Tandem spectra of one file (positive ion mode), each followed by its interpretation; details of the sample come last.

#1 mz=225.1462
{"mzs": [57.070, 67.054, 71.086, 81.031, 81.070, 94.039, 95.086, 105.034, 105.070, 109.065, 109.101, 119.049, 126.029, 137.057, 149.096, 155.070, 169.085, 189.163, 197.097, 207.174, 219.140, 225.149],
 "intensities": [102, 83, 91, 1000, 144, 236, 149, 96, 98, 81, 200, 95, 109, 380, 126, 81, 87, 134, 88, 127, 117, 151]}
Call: Best ion formula, uncertain: C11H22NaO3+. Another ion of the same compound would help confirm this. Estimated probability 0.89. RT = 19.7 min.
Peak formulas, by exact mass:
- 57.070 C4H9+
- 67.054 C5H7+
- 71.086 C5H11+
- 81.031 C3H6NaO+
- 81.070 C6H9+
- 95.086 C7H11+
- 105.070 C8H9+
- 109.065 C7H9O+
- 109.101 C8H13+
- 137.057 C6H10NaO2+ (loss of C5H12O)
- 225.149 C11H22NaO3+ (precursor)

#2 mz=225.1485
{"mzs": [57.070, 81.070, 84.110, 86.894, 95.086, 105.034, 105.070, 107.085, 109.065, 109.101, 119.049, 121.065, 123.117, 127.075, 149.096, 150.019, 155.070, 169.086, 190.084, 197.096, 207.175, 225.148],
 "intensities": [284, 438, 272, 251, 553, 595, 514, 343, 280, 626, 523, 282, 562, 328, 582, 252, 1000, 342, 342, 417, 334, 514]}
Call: Ion C13H21O3+, likely [M+H]+ of C13H20O3; structure open. Estimated probability 0.77. RT = 20.1 min.
Peak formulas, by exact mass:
- 57.070 C4H9+
- 81.070 C6H9+
- 95.086 C7H11+
- 105.034 C7H5O+
- 105.070 C8H9+
- 107.085 C8H11+
- 109.065 C7H9O+
- 109.101 C8H13+
- 119.049 C8H7O+
- 121.065 C8H9O+
- 123.117 C9H15+
- 127.075 C7H11O2+ (loss of C6H10O)
- 149.096 C10H13O+ (loss of C3H8O2)
- 155.070 C8H11O3+ (loss of C5H10)
- 169.086 C9H13O3+ (loss of C4H8)
- 225.148 C13H21O3+ (precursor)

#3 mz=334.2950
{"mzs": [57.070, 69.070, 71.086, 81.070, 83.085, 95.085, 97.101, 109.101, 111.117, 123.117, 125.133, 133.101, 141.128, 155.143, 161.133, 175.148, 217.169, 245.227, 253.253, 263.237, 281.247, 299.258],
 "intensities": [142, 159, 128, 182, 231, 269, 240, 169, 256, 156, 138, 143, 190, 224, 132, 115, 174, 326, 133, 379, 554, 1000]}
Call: [M+NH4]+ of C18H36O4; probably 9,10-Dihydroxystearic acid, CCCCCCCCC(O)C(O)CCCCCCCC(=O)O or a near isomer. Estimated probability 0.87. RT = 20.1 min.
Peak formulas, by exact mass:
- 57.070 C4H9+
- 69.070 C5H9+
- 71.086 C5H11+
- 81.070 C6H9+
- 83.085 C6H11+
- 95.085 C7H11+
- 97.101 C7H13+
- 109.101 C8H13+
- 111.117 C8H15+
- 123.117 C9H15+
- 125.133 C9H17+
- 133.101 C10H13+
- 141.128 C9H17O+
- 155.143 C10H19O+
- 161.133 C12H17+
- 175.148 C13H19+
- 245.227 C18H29+ (loss of H11NO4)
- 253.253 C17H33O+ (loss of CH7NO3)
- 263.237 C18H31O+ (loss of H9NO3)
- 281.247 C18H33O2+ (loss of 2 H2O + NH3)
- 299.258 C18H35O3+ (loss of H2O + NH3)
Structure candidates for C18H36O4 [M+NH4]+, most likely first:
- 9,10-Dihydroxystearic acid, CCCCCCCCC(O)C(O)CCCCCCCC(=O)O 0.47
- 9,18-dihydroxyoctadecanoic acid, O=C(O)CCCCCCCC(O)CCCCCCCCCO 0.05
- 10,11-dihydroxy stearic acid, CCCCCCCC(O)C(O)CCCCCCCCC(=O)O 0.04
- 10,18-dihydroxyoctadecanoic acid, O=C(O)CCCCCCCCC(O)CCCCCCCCO 0.04
- 8,10-dihydroxyoctadecanoic acid, CCCCCCCCC(O)CC(O)CCCCCCC(=O)O 0.03
- not listed 0.37

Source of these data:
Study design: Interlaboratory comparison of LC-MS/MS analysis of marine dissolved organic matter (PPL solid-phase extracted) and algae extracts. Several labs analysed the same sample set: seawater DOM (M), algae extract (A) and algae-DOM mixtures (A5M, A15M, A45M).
Run details: run type: pooled QC; method: laboratory 24
Dataset: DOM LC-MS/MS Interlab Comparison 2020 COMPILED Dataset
